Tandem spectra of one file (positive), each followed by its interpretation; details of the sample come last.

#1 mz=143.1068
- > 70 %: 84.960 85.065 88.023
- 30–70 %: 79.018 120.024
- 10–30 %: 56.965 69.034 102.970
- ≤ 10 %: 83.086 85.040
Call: Ion formula C8H15O2+; adduct and structure open. Much of the strong signal is not assigned to this ion. Observed at 515 s.

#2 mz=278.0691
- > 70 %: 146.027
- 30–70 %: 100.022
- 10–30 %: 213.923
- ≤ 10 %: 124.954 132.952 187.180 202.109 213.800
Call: Losses from the precursor: C5H8O4 to 146.027. Formula candidates: C10H16NO6S+, score 0.55. Top candidate: [M+H]+ of C10H15NO6S. Assuming C10H16NO6S+: peaks explained: 146.027 C5H8NO2S+, 124.954 CHO5S+, 100.022 C4H6NS+. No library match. Observed at 448 s.

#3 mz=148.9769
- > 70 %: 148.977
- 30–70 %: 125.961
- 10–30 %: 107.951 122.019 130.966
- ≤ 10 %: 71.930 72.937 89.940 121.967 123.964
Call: Reads as inorganic or metal-containing ion. Observed at 460 s.

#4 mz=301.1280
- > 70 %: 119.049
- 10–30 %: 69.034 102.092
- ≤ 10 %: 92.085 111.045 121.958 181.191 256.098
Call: Ion formula probably C14H21O7+. Observed at 529 s.
Annotated peaks: 69.034: C4H5O+; 111.045: C6H7O2+ loss of C8H14O5; 119.049: C8H7O+ loss of C6H14O6

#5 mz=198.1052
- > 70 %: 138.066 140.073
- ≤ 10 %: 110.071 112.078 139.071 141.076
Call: No formula scored well. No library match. Observed at 473 s.

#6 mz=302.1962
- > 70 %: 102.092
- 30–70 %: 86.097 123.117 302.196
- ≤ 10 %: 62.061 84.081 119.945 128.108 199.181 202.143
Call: [M+H]+ of C15H27NO5; best candidate, uncertain: CC1(C)CC(OC(=O)CCC(=O)O)CC(C)(C)N1CCO. Observed at 444 s.
Ranked candidates for C15H27NO5 [M+H]+: CC1(C)CC(OC(=O)CCC(=O)O)CC(C)(C)N1CCO, p=61%; CC1(C)CC(O)CC(C)(C)N1CCOC(=O)CCC(=O)O, p=5%; CCON1C(C)(C)CC(OC(=O)CCC(=O)O)CC1(C)C, p=4%; CC(O)N1C(C)(C)CC(OC(=O)CCC(=O)O)CC1(C)C, p=3%; none of these, p=27%
Annotated peaks: 62.061: C2H8NO+; 86.097: C5H12N+; 102.092: C5H12NO+; 123.117: C9H15+ loss of C6H13NO5; 302.196: C15H28NO5+ (precursor)

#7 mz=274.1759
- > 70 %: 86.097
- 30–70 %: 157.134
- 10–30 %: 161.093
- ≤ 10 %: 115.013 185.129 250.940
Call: Ion C12H24N3O4+, likely [M+H]+ of C12H23N3O4; structure open. Class: Polypeptides. Observed at 412 s.
Ranked candidates for C12H23N3O4 [M+H]+: Ile-Ala-Ala, CCC(C)C(N)C(=O)NC(C)C(=O)NC(C)C(=O)O, p=13%; Leu-Ala-Ala, CC(C)CC(N)C(=O)NC(C)C(=O)NC(C)C(=O)O, p=7%; Ala-Ile-Ala, CCC(C)C(NC(=O)C(C)N)C(=O)NC(C)C(=O)O, p=5%; Ala-Leu-Ala, CC(C)CC(NC(=O)C(C)N)C(=O)NC(C)C(=O)O, p=3%; none of these, p=72%
Annotated peaks: 86.097: C5H12N+ loss of C7H12N2O4; 157.134: C8H17N2O+ loss of C4H7NO3; 161.093: C6H13N2O3+ loss of C6H11NO; 185.129: C9H17N2O2+ loss of C3H7NO2

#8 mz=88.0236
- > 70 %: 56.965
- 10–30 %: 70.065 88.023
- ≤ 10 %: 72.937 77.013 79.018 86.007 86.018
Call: No formula scored well. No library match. Observed at 422 s.

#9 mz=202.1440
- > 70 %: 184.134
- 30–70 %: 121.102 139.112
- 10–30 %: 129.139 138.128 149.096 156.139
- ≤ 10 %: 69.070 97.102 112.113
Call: [M+H]+ of C10H19NO3; best candidate, uncertain: 10-amino-10-oxodecanoic acid, NC(=O)CCCCCCCCC(=O)O. Class: Fatty Acyls. Observed at 533 s.
Ranked candidates for C10H19NO3 [M+H]+: 10-amino-10-oxodecanoic acid, NC(=O)CCCCCCCCC(=O)O, p=58%; 8-amino-3,6-dimethyl-8-oxooctanoic acid, CC(CCC(C)CC(=O)O)CC(N)=O, p=8%; none of these, p=34%
Annotated peaks: 69.070: C5H9+ loss of C5H11NO3; 97.102: C7H13+ loss of C3H7NO3; 112.113: C7H14N+ loss of C3H6O3; 121.102: C9H13+ loss of CH7NO3; 138.128: C9H16N+ loss of CH2O2 + H2O; 139.112: C9H15O+ loss of CH5NO2; 149.096: C10H13O+ loss of 2 H2O + NH3; 156.139: C9H18NO+ loss of CH2O2; 184.134: C10H18NO2+ loss of H2O

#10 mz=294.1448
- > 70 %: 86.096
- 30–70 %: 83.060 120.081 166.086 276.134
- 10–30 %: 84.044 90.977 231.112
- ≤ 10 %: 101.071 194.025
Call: Ion formula probably C14H20N3O4+. The call may need more than this one scan. Observed at 449 s.
Ranked candidates for C14H19N3O4 [M+H]+: Phe-Gln, NC(=O)CCC(NC(=O)C(N)Cc1ccccc1)C(=O)O, p=55%; none of these, p=45%
Annotated peaks: 83.060: C4H7N2+; 84.044: C4H6NO+; 86.096: C5H12N+; 101.071: C4H9N2O+ loss of C10H11NO3; 120.081: C8H10N+ loss of C6H10N2O4; 166.086: C9H12NO2+ loss of C5H8N2O2; 231.112: C13H15N2O2+ loss of CH5NO2; 276.134: C14H18N3O3+ loss of H2O

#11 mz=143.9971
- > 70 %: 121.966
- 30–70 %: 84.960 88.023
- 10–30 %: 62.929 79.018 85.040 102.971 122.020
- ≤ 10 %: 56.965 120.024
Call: No formula scored well. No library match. Observed at 551 s.

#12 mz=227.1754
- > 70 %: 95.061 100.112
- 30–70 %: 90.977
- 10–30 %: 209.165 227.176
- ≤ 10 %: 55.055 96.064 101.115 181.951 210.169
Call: [M+H]+ of C12H22N2O2; best candidate, uncertain: 1,8-diazacyclotetradecane-2,7-dione, O=C1CCCCC(=O)NCCCCCCN1. Observed at 435 s.
Ranked candidates for C12H22N2O2 [M+H]+: 1,8-diazacyclotetradecane-2,7-dione, O=C1CCCCC(=O)NCCCCCCN1, p=60%; none of these, p=40%
Annotated peaks: 95.061: C5H7N2+ loss of C7H16O2; 100.112: C6H14N+ loss of C6H9NO2; 209.165: C12H21N2O+ loss of H2O; 227.176: C12H23N2O2+ (precursor)

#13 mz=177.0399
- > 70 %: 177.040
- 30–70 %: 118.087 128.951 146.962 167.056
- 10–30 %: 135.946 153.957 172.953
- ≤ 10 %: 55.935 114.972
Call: No formula scored well. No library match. Observed at 520 s.

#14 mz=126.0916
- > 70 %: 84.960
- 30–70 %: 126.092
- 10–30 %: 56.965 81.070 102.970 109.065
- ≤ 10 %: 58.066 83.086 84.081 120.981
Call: Ion formula C7H12NO+; adduct and structure open. May be an in-source fragment. Much of the strong signal is not assigned to this ion. Observed at 463 s.

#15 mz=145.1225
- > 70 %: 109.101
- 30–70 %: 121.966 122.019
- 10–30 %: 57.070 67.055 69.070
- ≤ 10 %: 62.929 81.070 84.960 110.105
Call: Ion C8H17O2+, likely [M+H]+ of C8H16O2; structure open. Observed at 507 s.
Annotated peaks: 57.070: C4H9+ loss of C4H8O2; 67.055: C5H7+ loss of C3H10O2; 69.070: C5H9+ loss of C3H8O2; 81.070: C6H9+ loss of C2H8O2; 109.101: C8H13+ loss of 2 H2O

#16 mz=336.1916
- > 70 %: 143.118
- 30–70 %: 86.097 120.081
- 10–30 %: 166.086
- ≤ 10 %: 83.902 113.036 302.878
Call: Tentatively Gly-Leu-Phe, CC(C)CC(NC(=O)CN)C(=O)NC(Cc1ccccc1)C(=O)O or a related isomer (C17H25N3O4, [M+H]+). Observed at 537 s.
Ranked candidates for C17H25N3O4 [M+H]+: Gly-Ile-Phe, CCC(C)C(NC(=O)CN)C(=O)NC(Cc1ccccc1)C(=O)O, p=22%; Gly-Leu-Phe, CC(C)CC(NC(=O)CN)C(=O)NC(Cc1ccccc1)C(=O)O, p=19%; none of these, p=59%
Annotated peaks: 86.097: C5H12N+; 113.036: C4H5N2O2+; 120.081: C8H10N+; 143.118: C7H15N2O+ loss of C10H11NO3; 166.086: C9H12NO2+ loss of C8H14N2O2

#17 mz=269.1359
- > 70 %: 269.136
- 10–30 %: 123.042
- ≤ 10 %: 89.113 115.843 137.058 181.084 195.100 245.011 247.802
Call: Ion formula probably C12H22NaO5+. Observed at 550 s.
Annotated peaks: 123.042: C5H8NaO2+ loss of C7H14O3; 137.058: C6H10NaO2+ loss of C6H12O3; 181.084: C8H14NaO3+ loss of C4H8O2; 195.100: C9H16NaO3+ loss of C3H6O2; 269.136: C12H22NaO5+ (precursor)

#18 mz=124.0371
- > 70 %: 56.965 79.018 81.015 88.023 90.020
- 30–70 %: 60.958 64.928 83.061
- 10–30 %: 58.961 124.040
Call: No formula scored well. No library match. Observed at 437 s.

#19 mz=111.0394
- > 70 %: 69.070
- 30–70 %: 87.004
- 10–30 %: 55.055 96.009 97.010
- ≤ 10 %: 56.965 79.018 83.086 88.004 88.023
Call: No formula scored well. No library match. Observed at 464 s.

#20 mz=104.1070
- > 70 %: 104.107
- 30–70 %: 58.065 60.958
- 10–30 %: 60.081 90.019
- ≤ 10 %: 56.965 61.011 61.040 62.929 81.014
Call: Ion C5H14NO+, likely [M]+ of C5H14NO; structure open. Observed at 458 s.

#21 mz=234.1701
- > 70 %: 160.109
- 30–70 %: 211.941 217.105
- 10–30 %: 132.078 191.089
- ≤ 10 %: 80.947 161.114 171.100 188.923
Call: Ion formula probably C11H24NO4+. Observed at 494 s.
Ranked candidates for C11H20O4 [M+NH4]+: 8-O-ethyl 1-O-methyl octanedioate, CCOC(=O)CCCCCCC(=O)OC, p=16%; azelaic acid monoethyl ester, CCOC(=O)CCCCCCCC(=O)O, p=5%; Ethyl isopentyl succinate, CCOC(=O)CCC(=O)OCCC(C)C, p=3%; none of these, p=76%

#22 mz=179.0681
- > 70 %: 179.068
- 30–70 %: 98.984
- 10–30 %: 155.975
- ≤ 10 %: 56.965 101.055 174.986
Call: Ion formula probably C8H12NaO3+. Observed at 465 s.

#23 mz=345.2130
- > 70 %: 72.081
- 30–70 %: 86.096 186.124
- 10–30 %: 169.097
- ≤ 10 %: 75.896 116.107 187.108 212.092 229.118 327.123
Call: Ion C15H29N4O5+, likely [M+H]+ of C15H28N4O5; structure open. Observed at 470 s.
Ranked candidates for C15H28N4O5 [M+H]+: Val-Asn-Ile, CCC(C)C(NC(=O)C(CC(N)=O)NC(=O)C(N)C(C)C)C(=O)O, p=17%; Val-Asn-Leu, CC(C)CC(NC(=O)C(CC(N)=O)NC(=O)C(N)C(C)C)C(=O)O, p=14%; none of these, p=69%
Annotated peaks: 72.081: C4H10N+; 86.096: C5H12N+; 116.107: C6H14NO+; 169.097: C8H13N2O2+ loss of C7H16N2O3; 186.124: C8H16N3O2+ loss of C7H13NO3; 187.108: C8H15N2O3+ loss of C7H14N2O2; 212.092: C10H14NO4+ loss of C5H15N3O; 229.118: C10H17N2O4+ loss of C5H12N2O

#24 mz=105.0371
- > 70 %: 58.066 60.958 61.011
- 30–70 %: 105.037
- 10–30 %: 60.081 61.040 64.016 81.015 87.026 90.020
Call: Ion C4H9OS+, likely [M+H]+ of C4H8OS; structure open. Observed at 510 s.

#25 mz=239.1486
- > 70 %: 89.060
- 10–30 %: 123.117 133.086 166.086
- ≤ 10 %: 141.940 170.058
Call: Likely pentaethylene glycol, OCCOCCOCCOCCOCCO (C10H22O6, [M+H]+). Observed at 426 s.
Ranked candidates for C10H22O6 [M+H]+: pentaethylene glycol, OCCOCCOCCOCCOCCO, p=71%; none of these, p=29%
Annotated peaks: 89.060: C4H9O2+ loss of C6H14O4; 123.117: C9H15+ loss of CH8O6; 133.086: C6H13O3+ loss of C4H10O3

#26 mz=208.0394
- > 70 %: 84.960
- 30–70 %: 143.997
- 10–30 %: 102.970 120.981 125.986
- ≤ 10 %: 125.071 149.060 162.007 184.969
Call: Reads as calcium adduct ion (CaC7H10N3O2+). Observed at 433 s.

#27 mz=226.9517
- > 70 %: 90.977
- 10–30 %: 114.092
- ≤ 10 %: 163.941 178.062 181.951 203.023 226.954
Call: Reads as inorganic or metal-containing ion. Observed at 423 s.

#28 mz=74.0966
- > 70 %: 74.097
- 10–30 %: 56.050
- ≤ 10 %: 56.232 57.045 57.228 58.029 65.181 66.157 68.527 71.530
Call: Ion formula probably C4H12N+. Observed at 493 s.

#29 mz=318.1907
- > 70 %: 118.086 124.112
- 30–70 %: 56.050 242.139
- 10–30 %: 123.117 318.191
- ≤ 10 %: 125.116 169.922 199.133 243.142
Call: Ion formula probably C15H28NO6+. Observed at 511 s.
Annotated peaks: 56.050: C3H6N+; 118.086: C5H12NO2+; 123.117: C9H15+ loss of C6H13NO6; 124.112: C8H14N+ loss of C7H14O6; 199.133: C11H19O3+ loss of C4H9NO3; 242.139: C12H20NO4+ loss of C3H8O2; 318.191: C15H28NO6+ (precursor)

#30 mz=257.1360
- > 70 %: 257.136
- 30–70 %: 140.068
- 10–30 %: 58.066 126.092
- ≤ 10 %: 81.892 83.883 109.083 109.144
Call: No formula scored well. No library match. Observed at 535 s.

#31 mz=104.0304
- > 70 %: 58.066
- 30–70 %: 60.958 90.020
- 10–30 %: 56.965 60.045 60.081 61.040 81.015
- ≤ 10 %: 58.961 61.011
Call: No formula scored well. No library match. Observed at 534 s.

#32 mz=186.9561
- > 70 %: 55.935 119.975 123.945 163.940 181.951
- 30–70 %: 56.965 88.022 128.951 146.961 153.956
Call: Reads as inorganic or metal-containing ion. Observed at 425 s.

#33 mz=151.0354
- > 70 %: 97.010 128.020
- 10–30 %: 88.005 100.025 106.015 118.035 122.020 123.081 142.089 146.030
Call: Losses from the precursor: CH3NO to 106.015. No formula scored well. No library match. Observed at 504 s.

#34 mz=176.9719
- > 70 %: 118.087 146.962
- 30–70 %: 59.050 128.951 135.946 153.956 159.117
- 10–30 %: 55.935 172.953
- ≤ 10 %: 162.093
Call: Reads as inorganic or metal-containing ion. Observed at 548 s.

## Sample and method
Run type: pooled QC
Method: positive mode, data-dependent MS2, Q Exactive
Dataset: Metabolomics Workbench ST000288 - GNPS - Metabolomic profiling of AML Cell Lines
